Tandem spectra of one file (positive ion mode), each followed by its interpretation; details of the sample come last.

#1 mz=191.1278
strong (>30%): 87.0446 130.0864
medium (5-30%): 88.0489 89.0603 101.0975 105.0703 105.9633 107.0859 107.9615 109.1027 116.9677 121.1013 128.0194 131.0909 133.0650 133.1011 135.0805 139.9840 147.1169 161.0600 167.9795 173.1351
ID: Ion C9H19O4+, likely [M+H]+ of C9H18O4; structure open. Much of the strong signal is not assigned to this ion. It comes off at 3.4 min.

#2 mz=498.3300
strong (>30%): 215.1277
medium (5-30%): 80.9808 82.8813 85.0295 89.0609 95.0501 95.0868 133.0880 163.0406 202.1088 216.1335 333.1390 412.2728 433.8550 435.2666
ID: Tentative composition C23H48NO10+. This scan alone may not settle the call. It comes off at 3.4 min.
Fragment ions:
  85.0295: C4H5O2+
  95.0501: C6H7O+
  215.1277: C11H19O4+

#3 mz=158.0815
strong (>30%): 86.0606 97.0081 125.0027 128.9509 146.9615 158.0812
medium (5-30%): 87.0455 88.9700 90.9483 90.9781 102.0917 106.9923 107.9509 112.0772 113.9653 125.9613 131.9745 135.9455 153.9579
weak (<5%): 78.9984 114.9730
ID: The ion is C7H12NO3+. Another ion of the same compound would help confirm this. Much of the strong signal is not assigned to this ion. It comes off at 3.3 min.

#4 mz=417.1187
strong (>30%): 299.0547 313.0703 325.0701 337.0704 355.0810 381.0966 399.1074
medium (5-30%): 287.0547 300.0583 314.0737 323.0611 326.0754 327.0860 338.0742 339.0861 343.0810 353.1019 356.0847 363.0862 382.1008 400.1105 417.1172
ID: Tentatively CC1OC(c2c(O)cc(O)c3c(=O)cc(-c4ccc(O)c(O)c4)oc23)CC(O)C1O or a related isomer (C21H20O9, [M+H]+). Class: Flavonoids. It comes off at 3.4 min.
Candidates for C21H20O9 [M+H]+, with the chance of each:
  CC1OC(c2c(O)cc(O)c3c(=O)cc(-c4ccc(O)c(O)c4)oc23)CC(O)C1O, p=13%
  CC1OC(c2c(O)cc3oc(-c4ccc(O)c(O)c4)cc(=O)c3c2O)CC(O)C1O, p=4%
  none of these, p=83%
Fragment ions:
  287.0547: C15H11O6+
  299.0547: C16H11O6+
  313.0703: C17H13O6+
  325.0701: C18H13O6+ (C3H8O3 lost)
  327.0860: C18H15O6+ (C3H6O3 lost)
  337.0704: C19H13O6+ (C2H8O3 lost)
  339.0861: C19H15O6+ (C2H6O3 lost)
  343.0810: C18H15O7+ (C3H6O2 lost)
  353.1019: C20H17O6+ (CH2O2 + H2O lost)
  355.0810: C19H15O7+ (C2H6O2 lost)
  363.0862: C21H15O6+ (3 H2O lost)
  381.0966: C21H17O7+ (2 H2O lost)
  399.1074: C21H19O8+ (H2O lost)
  417.1172: C21H21O9+ (precursor)

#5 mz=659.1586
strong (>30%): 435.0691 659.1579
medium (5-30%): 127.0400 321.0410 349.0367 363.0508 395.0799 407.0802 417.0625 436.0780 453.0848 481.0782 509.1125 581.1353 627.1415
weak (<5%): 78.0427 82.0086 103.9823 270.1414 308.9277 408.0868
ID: Ion C29H32NaO16+, likely [M+Na]+ of C29H32O16; structure open. It comes off at 3.4 min.
Fragment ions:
  127.0400: C6H7O3+
  363.0508: C20H11O7+
  395.0799: C12H20NaO13+
  407.0802: C13H20NaO13+
  417.0625: C14H18NaO13+
  435.0691: C21H16NaO9+
  436.0780: C21H17NaO9+•
  659.1579: C29H32NaO16+ (precursor)

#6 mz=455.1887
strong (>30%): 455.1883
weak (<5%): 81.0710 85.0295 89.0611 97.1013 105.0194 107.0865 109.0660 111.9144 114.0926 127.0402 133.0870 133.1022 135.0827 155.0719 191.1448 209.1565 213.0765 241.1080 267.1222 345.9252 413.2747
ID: The ion is C20H32NaO10+. Another ion of the same compound would help confirm this. It comes off at 3.4 min.

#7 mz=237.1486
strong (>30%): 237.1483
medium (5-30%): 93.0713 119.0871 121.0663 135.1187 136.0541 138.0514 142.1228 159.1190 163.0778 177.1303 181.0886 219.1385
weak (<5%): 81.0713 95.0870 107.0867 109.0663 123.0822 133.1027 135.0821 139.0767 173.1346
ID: The ion is C14H21O3+. This scan alone may not settle the call. It comes off at 3.4 min.

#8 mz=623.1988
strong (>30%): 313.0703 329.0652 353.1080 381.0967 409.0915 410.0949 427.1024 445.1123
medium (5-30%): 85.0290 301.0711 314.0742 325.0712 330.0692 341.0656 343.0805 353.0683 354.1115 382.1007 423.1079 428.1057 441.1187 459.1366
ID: Ion C29H35O15+, likely [M+H]+ of C29H34O15; structure open. It comes off at 3.3 min.
Fragment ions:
  85.0290: C4H5O2+
  301.0711: C16H13O6+
  313.0703: C17H13O6+
  325.0712: C18H13O6+
  329.0652: C17H13O7+
  341.0656: C18H13O7+
  343.0805: C18H15O7+
  353.1080: C13H21O11+
  381.0967: C21H17O7+
  427.1024: C22H19O9+
  441.1187: C23H21O9+
  445.1123: C22H21O10+
  459.1366: C16H27O15+

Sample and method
Organism: Zea mays
MS platform: Q-Exactive
Study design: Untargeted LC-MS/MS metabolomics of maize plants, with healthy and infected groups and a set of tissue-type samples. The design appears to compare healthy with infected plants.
Health: infected
Method: Q-Exactive LC-MS/MS
Dataset: 3D-Maize I
Accession: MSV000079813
